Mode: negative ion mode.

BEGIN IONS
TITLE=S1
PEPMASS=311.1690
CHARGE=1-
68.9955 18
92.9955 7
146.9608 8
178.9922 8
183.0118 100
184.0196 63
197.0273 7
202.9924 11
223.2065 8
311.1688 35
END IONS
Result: C17H27O3S-; most likely C17H28O3S as [M-H]-. No structure assigned. The spectrum may be mixed. Observed at 776 s. Energy setting: 45.
Chance of each structure for C17H28O3S [M-H]-: 4-undecylbenzenesulfonic acid, CCCCCCCCCCCc1ccc(S(=O)(=O)O)cc1 (0.37); not listed (0.63)
Peaks: 311.1688 precursor; 223.2065 C15H27O- (C2O2S lost); 197.0273 C9H9O3S- (C8H18 lost); 184.0196 C8H8O3S-•; 183.0118 C8H7O3S- (C9H20 lost)

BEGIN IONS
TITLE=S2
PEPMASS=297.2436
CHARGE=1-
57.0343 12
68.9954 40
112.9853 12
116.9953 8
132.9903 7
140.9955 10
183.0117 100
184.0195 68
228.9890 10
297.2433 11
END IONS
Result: Ion formula probably C18H33O3-. Much of the strong signal is not assigned to this ion. The spectrum may be mixed. Observed at 863 s. Energy setting: 45.

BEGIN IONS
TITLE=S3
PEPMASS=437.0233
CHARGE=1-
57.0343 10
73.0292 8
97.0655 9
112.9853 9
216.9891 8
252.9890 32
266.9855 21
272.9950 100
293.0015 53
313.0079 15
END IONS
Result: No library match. No confident formula. Observed at 902 s. Energy setting: 35.

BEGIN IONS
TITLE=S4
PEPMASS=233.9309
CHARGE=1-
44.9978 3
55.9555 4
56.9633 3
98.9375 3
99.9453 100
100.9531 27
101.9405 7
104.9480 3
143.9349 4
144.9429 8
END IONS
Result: Likely inorganic or metal-containing ion. Observed at 1142 s. Energy setting: 35.

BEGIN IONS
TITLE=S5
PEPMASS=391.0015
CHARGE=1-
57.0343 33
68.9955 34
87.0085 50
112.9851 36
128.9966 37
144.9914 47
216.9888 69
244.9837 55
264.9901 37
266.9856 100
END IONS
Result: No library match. No confident formula. Observed at 804 s. Energy setting: 35.

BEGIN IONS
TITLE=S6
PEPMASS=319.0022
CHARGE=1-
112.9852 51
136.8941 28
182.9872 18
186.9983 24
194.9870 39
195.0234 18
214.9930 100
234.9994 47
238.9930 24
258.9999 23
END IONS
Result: Likely metal adduct ion. The spectrum may be mixed. Observed at 764 s. Energy setting: 20.

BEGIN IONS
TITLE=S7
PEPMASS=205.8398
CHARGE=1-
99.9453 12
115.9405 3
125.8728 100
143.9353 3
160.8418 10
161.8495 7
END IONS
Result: Likely inorganic or metal-containing ion. Observed at 1180 s. Energy setting: 20.

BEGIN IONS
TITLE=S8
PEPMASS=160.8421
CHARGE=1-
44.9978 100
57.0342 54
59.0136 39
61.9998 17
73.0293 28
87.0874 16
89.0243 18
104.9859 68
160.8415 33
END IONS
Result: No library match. No confident formula. Observed at 1063 s. Energy setting: 35.

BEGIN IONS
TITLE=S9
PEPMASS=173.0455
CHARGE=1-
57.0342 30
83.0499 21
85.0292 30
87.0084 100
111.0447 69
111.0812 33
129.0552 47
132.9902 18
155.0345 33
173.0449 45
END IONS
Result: Ion formula C7H9O5-; adduct and structure open. This scan alone may not settle the call. Observed at 941 s. Energy setting: 20.
Peaks: 173.0449 precursor; 155.0345 C7H7O4- (H2O lost); 129.0552 C6H9O3- (CO2 lost); 111.0447 C6H7O2- (CH2O3 lost); 87.0084 C3H3O3- (C4H6O2 lost); 85.0292 C4H5O2- (C3H4O3 lost); 83.0499 C5H7O- (C2H2O4 lost); 57.0342 C3H5O- (C4H4O4 lost)

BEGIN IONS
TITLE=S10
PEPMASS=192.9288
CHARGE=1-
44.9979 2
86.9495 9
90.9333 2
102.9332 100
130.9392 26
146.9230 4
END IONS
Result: Likely inorganic or metal-containing ion. Observed at 867 s. Energy setting: 20.

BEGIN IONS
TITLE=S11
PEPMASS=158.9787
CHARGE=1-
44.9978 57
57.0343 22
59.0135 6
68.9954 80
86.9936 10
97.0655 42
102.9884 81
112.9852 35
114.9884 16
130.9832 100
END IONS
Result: Likely magnesium adduct ion: MgC4H2NO3Na-. Observed at 1192 s. Energy setting: 20.

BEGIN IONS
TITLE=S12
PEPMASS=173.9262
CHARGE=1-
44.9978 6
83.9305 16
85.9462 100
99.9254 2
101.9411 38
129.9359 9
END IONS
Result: Likely inorganic or metal-containing ion. Observed at 1055 s. Energy setting: 20.

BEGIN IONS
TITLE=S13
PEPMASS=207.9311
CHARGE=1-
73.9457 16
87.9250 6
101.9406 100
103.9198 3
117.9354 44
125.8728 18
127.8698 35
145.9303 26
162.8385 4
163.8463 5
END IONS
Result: Likely inorganic or metal-containing ion. Observed at 1189 s. Energy setting: 20.

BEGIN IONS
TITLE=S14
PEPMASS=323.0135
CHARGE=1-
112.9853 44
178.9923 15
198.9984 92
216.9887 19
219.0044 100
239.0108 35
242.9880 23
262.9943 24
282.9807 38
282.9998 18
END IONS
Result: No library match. No confident formula. Observed at 778 s. Energy setting: 20.

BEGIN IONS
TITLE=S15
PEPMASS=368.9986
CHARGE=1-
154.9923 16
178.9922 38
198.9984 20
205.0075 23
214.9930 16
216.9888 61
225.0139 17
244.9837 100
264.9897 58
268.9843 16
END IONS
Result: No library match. No confident formula. Observed at 983 s. Energy setting: 35.

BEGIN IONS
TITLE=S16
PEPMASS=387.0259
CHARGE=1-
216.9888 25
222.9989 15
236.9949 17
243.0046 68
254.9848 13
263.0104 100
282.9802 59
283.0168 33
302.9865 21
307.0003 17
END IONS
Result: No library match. No confident formula. The spectrum may be mixed. Observed at 920 s. Energy setting: 20.

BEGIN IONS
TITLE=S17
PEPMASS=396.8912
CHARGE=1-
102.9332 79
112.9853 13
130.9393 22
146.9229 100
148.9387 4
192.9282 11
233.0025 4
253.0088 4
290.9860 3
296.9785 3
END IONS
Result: Likely inorganic or metal-containing ion. The spectrum may be mixed. Observed at 1015 s. Energy setting: 35.

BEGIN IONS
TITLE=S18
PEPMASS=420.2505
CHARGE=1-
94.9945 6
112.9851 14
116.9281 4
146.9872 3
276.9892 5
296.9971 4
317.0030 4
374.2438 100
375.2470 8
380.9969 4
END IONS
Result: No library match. Formula candidates: C22H34N3O5- (score 0.47, explains 28%). Losses from the precursor: CH2O2 to 374.2438. Observed at 795 s. Energy setting: 20.

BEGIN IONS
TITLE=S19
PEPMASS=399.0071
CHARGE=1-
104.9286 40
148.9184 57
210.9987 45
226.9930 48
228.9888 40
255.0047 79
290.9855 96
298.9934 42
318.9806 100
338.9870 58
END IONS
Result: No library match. No confident formula. The spectrum may be mixed. Observed at 822 s. Energy setting: 35.

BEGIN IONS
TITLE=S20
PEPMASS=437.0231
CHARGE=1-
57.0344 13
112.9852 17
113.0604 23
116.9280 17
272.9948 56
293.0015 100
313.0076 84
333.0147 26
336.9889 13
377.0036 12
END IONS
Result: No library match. No confident formula. Observed at 862 s. Energy setting: 20.

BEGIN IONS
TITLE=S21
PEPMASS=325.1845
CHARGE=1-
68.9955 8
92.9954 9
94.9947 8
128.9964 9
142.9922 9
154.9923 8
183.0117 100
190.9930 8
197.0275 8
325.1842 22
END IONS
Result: C18H29O3S-; most likely C18H30O3S as [M-H]-. No structure assigned. The spectrum may be mixed. Observed at 930 s. Energy setting: 45.
Chance of each structure for C18H30O3S [M-H]-: Dodecylbenzenesulfonic acid, CCCCCCCCCCCCc1ccc(S(=O)(=O)O)cc1 (0.23); 4-dodecan-3-ylbenzenesulfonic acid, CCCCCCCCCC(CC)c1ccc(S(=O)(=O)O)cc1 (0.09); 2-dodecylbenzenesulfonic acid, CCCCCCCCCCCCc1ccccc1S(=O)(=O)O (0.03); not listed (0.65)
Peaks: 325.1842 precursor; 197.0275 C9H9O3S- (C9H20 lost); 183.0117 C8H7O3S- (C10H22 lost)

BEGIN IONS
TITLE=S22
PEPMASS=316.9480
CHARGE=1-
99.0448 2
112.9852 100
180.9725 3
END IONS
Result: Likely salt cluster ion: C5HO6F6Na2-. The spectrum may be mixed. Observed at 1009 s. Energy setting: 20.

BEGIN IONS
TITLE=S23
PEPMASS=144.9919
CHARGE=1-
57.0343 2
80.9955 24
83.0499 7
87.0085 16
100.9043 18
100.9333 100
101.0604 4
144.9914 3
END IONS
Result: Ion formula probably C3HF4O2-. Much of the strong signal is not assigned to this ion. Observed at 1090 s. Energy setting: 20.

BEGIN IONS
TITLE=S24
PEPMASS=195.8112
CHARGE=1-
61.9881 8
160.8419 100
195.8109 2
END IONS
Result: Likely inorganic or metal-containing ion. This scan alone may not settle the call. Observed at 1080 s. Energy setting: 35.

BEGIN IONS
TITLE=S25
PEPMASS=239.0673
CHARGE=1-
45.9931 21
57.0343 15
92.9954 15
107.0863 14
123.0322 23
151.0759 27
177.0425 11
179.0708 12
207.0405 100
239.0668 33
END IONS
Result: C10H11N2O5-; most likely C10H12N2O5 as [M-H]-. No structure assigned. This scan alone may not settle the call. Observed at 846 s. Energy setting: 45.
Chance of each structure for C10H12N2O5 [M-H]-: Dinoterb, CC(C)(C)c1cc([N+](=O)[O-])cc([N+](=O)[O-])c1O (0.04); Dinoseb, CCC(C)c1cc([N+](=O)[O-])cc([N+](=O)[O-])c1O (0.04); 4-tert-butyl-2,6-dinitrophenol, CC(C)(C)c1cc([N+](=O)[O-])c(O)c([N+](=O)[O-])c1 (0.03); not listed (0.89)
Peaks: 239.0668 precursor; 207.0405 C9H7N2O4- (CH4O lost); 177.0425 C9H7NO3-•; 151.0759 C9H11O2- (CN2O3 lost); 123.0322 C6H5NO2-•; 107.0863 C8H11- (C2N2O5 lost); 57.0343 C3H5O- (C7H6N2O4 lost)

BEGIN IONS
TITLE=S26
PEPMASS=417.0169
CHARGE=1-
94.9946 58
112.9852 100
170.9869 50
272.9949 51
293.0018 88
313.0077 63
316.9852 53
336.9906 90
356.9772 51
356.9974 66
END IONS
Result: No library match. No confident formula. The spectrum may be mixed. Observed at 804 s. Energy setting: 20.

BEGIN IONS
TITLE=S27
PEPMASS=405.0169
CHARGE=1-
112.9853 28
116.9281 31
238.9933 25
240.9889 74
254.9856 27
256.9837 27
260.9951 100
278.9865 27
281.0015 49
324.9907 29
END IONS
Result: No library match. No confident formula. Observed at 803 s. Energy setting: 35.

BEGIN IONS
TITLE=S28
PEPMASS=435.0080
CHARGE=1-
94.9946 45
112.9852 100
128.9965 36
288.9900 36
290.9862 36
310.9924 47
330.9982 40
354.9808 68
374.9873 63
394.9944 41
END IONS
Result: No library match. No confident formula. The spectrum may be mixed. Observed at 805 s. Energy setting: 20.

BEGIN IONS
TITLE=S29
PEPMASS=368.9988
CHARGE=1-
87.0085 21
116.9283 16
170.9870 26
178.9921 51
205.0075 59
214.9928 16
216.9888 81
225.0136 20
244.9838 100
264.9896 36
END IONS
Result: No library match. No confident formula. Observed at 858 s. Energy setting: 35.

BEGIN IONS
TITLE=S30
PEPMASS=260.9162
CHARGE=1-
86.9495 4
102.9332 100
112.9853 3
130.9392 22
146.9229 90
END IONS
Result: Likely inorganic or metal-containing ion. Observed at 1015 s. Energy setting: 20.

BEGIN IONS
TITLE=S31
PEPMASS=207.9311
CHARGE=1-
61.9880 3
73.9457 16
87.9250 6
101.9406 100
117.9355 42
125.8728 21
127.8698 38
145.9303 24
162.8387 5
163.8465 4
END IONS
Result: Likely inorganic or metal-containing ion. Observed at 1110 s. Energy setting: 20.

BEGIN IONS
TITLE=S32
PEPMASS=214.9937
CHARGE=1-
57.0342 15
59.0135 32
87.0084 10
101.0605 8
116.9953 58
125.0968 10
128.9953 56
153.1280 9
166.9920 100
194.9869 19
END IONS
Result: Ion formula probably C7HF6O-. Observed at 765 s. Energy setting: 35.
Peaks: 194.9869 C7F5O- (HF lost); 166.9920 C6F5- (CHFO lost); 116.9953 C5F3- (C2HF3O lost)

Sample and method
Source: Homo sapiens
Instrument: Thermo Orbitrap Fusion Lumos Tribrid
Preparation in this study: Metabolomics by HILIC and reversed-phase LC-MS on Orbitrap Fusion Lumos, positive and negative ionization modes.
This injection: material: CAR-T cells; treatment: untreated control; method: reversed-phase negative mode; health: leukemia, short-term responder to CD19 CAR T therapy
Study: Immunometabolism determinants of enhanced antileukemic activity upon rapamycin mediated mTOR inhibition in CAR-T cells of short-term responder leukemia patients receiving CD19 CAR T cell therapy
